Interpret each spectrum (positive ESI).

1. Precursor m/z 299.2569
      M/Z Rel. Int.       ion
 105.0689      84.4   C8H9+
 107.0833      53.9
 108.0447       6.1
 109.0640      26.0  C7H9O+
 109.0998     100.0  C8H13+
 111.1150      14.7
 117.0709      13.2
 119.0851      42.2  C9H11+
 121.1011      30.3  C9H13+
 123.0783      27.1
 131.0793       9.3
 133.1001       7.3 C10H13+
 135.0547      15.0
 135.1126      11.7
 146.0551      11.6
 161.1305      20.6
 175.0836       8.9
 175.1443       9.4
 184.0822       4.4
 187.0518      16.1
The ion is C18H35O3+. This scan alone may not settle the call. Confidence 0.97. Observed at 1139 s.

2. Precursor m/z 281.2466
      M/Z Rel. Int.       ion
 104.0611      10.8  C8H8+•
 105.0693     100.0   C8H9+
 106.0711      26.3
 107.0839      38.3
 109.0638      14.0  C7H9O+
 109.0755      22.7
 109.1017      35.3  C8H13+
 111.0819      20.5
 119.0856      55.3  C9H11+
 121.1023      35.5
 123.1163      22.3  C9H15+
 128.0635       4.9
 131.0606      14.7
 133.1004      33.7 C10H13+
 135.1153      21.9
 147.1190      30.8
 173.0282       9.4
 175.1445      11.6
 196.9565      10.9
 223.0799       5.1
 223.1136      16.1
Likely formula C18H32O2 ([M+H]+, ion C18H33O2+). This scan alone may not settle the call. Confidence 0.75. Observed at 1137 s.

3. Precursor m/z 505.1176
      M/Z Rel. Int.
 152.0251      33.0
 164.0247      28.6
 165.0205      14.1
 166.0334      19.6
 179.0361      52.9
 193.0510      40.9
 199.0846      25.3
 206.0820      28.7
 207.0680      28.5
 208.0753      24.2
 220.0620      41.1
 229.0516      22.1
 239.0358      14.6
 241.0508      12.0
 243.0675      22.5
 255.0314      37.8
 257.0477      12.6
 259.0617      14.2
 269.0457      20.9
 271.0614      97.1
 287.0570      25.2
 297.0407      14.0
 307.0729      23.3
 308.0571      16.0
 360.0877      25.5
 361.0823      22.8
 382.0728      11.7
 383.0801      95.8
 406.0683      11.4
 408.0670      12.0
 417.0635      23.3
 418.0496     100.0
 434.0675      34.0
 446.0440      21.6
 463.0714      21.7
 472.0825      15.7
Losses from the precursor: C3H6 to 463.0714, C3H9N to 446.0440. No formula scored well. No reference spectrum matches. Observed at 1118 s.

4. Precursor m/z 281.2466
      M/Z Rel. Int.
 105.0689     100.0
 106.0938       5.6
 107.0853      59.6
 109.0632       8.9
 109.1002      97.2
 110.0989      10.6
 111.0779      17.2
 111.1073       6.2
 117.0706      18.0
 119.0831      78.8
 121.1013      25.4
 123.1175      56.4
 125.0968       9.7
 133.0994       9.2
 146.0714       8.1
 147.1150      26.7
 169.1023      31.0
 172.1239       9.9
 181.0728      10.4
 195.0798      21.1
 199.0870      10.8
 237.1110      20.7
The ion is C18H33O2+. This scan alone may not settle the call. Observed at 1130 s.

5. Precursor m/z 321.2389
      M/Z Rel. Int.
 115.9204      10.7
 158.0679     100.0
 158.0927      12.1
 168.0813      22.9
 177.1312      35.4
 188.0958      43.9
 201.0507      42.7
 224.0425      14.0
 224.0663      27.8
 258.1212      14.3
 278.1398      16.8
Ion formula probably C18H34NaO3+. This ion alone may not settle the call. Much of the strong signal is not assigned to this ion. Observed at 1124 s.

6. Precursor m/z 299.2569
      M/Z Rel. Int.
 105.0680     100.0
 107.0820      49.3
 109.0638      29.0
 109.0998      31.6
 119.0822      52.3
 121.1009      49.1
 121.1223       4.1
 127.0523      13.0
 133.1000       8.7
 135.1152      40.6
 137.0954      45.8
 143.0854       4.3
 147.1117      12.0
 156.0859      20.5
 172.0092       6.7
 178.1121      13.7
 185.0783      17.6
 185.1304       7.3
Ion formula probably C18H35O3+. Much of the strong signal is not assigned to this ion. Observed at 1135 s.

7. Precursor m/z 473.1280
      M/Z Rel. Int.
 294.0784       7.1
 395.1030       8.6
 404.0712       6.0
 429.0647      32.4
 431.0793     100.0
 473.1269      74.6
Likely formula C27H22Cl2N4 ([M+H]+, ion C27H23Cl2N4+). Observed at 1134 s.

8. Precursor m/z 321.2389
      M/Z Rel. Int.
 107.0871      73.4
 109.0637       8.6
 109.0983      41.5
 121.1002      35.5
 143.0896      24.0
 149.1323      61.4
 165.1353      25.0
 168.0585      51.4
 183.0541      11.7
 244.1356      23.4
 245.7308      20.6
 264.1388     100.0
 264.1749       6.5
The ion is C18H34NaO3+. This ion alone may not settle the call. Much of the strong signal is not assigned to this ion. Observed at 1138 s.

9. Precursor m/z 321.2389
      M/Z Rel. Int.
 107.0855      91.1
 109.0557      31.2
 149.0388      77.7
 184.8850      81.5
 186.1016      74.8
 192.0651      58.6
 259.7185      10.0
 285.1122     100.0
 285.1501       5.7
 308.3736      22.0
Ion formula probably C18H34NaO3+. This ion alone may not settle the call. Much of the strong signal is not assigned to this ion. Observed at 1119 s.

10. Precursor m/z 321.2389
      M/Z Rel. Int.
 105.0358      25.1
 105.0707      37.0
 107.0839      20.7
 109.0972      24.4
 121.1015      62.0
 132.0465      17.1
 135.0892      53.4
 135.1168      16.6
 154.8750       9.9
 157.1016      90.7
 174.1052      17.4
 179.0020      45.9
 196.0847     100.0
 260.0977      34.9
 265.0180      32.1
The ion is C18H34NaO3+. This ion alone may not settle the call. Much of the strong signal is not assigned to this ion. Observed at 1143 s.

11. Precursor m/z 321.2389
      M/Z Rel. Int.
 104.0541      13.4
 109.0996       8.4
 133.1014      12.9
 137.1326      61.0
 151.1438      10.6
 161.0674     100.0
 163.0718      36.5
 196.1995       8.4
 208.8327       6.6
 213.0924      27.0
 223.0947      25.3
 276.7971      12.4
Ion formula probably C18H34NaO3+. This ion alone may not settle the call. Much of the strong signal is not assigned to this ion. Observed at 1132 s.

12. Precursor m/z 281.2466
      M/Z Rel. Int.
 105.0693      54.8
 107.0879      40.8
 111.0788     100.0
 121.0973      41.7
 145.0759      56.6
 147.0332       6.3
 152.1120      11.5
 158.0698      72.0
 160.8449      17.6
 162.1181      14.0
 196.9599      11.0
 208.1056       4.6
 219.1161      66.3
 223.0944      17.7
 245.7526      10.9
Ion formula probably C18H33O2+. This ion alone may not settle the call. Much of the strong signal is not assigned to this ion. Observed at 1120 s.

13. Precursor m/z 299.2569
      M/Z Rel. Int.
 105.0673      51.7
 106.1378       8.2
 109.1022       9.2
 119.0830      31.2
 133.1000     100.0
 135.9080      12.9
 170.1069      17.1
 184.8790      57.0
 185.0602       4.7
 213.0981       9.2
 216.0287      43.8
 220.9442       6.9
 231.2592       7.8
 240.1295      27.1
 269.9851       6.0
Ion formula probably C18H35O3+. Much of the strong signal is not assigned to this ion. Observed at 1121 s.

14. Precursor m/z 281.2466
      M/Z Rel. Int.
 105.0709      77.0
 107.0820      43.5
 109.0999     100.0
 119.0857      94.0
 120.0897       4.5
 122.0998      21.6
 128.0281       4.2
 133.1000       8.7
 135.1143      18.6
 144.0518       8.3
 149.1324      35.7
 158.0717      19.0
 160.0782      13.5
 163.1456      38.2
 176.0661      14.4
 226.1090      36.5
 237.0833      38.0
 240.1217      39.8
Likely formula C18H32O2 ([M+H]+, ion C18H33O2+). Observed at 1133 s.

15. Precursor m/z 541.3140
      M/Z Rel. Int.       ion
 119.0847       6.5  C9H11+
 121.0642      39.7  C8H9O+
 135.0792      22.2 C9H11O+
 145.0641       8.4 C10H9O+
 147.0797     100.0 C10H11O+
 159.0793      13.0 C11H11O+
 161.0948      12.0 C11H13O+
 163.0739      10.4 C10H11O2+
 171.0791      35.4 C12H11O+
 173.0951      64.0 C12H13O+
 185.0948      16.5 C13H13O+
 197.0951      12.3 C14H13O+
 199.1101       7.6 C14H15O+
 207.1161       6.7 C16H15+
 209.0950       7.6 C15H13O+
 211.1107      14.5 C15H15O+
 213.1264      13.0 C15H17O+
 221.0945       9.8 C16H13O+
 223.1106      14.8 C16H15O+
 225.1264      49.4 C16H17O+
 226.1336      18.3 C16H18O+•
 227.1414      14.0 C16H19O+
 235.1100      13.1 C17H15O+
 237.1261      28.1 C17H17O+
 239.1414      16.5 C17H19O+
 249.1261      10.0 C18H17O+
 251.1422       7.3 C18H19O+
 261.1259       8.1 C19H17O+
 262.1340       8.6
 263.1417      25.3 C19H19O+
 265.1580      14.4 C19H21O+
 277.1578      22.4 C20H21O+
 287.1420      12.2 C21H19O+
 295.1681       8.5 C20H23O2+
 305.1522      20.4 C21H21O2+
 323.1625      20.1 C21H23O3+
Tentatively Ciclesonide, CC(C)C(=O)OCC(=O)C12OC(C3CCCCC3)OC1CC1C3CCC4=CC(=O)C=CC4(C)C3C(O)CC12C (C32H44O7, [M+H]+). Class: Steroids and steroid derivatives. Confidence 0.66. Observed at 1151 s.
Candidates, with the chance of each: Ciclesonide, CC(C)C(=O)OCC(=O)C12OC(C3CCCCC3)OC1CC1C3CCC4=CC(=O)C=CC4(C)C3C(O)CC12C as [M+H]+ (0.66) | CC(=O)C12OC(C3CCCCC3)OC1CC1C3CCC4=CC(=O)C(OC(=O)C(C)C)=CC4(C)C3C(O)CC12C as [M+H]+ (0.07) | CCCCCCOC(=O)OCC(=O)C12OC(CCC)OC1CC1C3CC=C4CC(=O)C=CC4(C)C3C(O)CC12C as [M+H-H2O]+ (0.05) | CC(C)C(=O)OCC(=O)C1C2CC3C4CCC5=CC(=O)C=C(OC(C6CCCCC6)O2)C5(C)C4C(O)CC31C as [M+H]+ (0.05) | none of these (0.17)

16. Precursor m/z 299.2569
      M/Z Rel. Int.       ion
 105.0712      16.6
 107.0850      12.0  C8H11+
 109.0627       7.4
 109.1007     100.0  C8H13+
 111.0797      20.5 C7H11O+
 119.0840       9.9
 122.1073      17.6
 123.0817       4.5
 123.1126       8.9
 138.1001      14.0
 141.1279       6.6
 143.0567       7.2
 144.0442      10.3
 145.1024       4.6
 150.1001       5.7
 175.0936      10.7
 181.0633       5.9
 231.7400      17.4
Ion formula probably C18H35O3+. Confidence 0.84. Observed at 1130 s.

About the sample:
Species named by the depositors: Environmental
Instrument: Agilent 6545 LC/Q-TOF
Medium: GAM medium
Treatment: Clofazimine
Dataset: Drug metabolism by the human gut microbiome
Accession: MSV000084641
